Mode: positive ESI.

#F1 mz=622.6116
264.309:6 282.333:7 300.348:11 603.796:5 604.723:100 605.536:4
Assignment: The ion is C40H80NO3+. A better scan would help confirm this. Some main peaks are unassigned, so the spectrum may be mixed. RT = 3808 s

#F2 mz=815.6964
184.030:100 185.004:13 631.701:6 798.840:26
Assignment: Tentatively the lipid SM 42:1;O2 (C47H95N2O6P, [M+H]+). RT = 3826 s

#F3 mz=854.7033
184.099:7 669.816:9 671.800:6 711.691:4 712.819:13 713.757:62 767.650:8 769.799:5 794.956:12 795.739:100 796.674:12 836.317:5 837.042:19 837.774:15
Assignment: Ion formula probably C47H98N3NaO6P+. This ion alone may not settle the call. RT = 3819 s

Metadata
Source: Homo sapiens
Acquired on: LTQ Orbitrap Velos
Sample metadata: method: lipidomics, positive mode, LTQ Orbitrap Velos, HSS T3 column; time: 0 h; treatment: icMERS-CoV infection; material: primary human airway epithelial cells; extract: MPLEx chloroform/methanol, organic phase
Study: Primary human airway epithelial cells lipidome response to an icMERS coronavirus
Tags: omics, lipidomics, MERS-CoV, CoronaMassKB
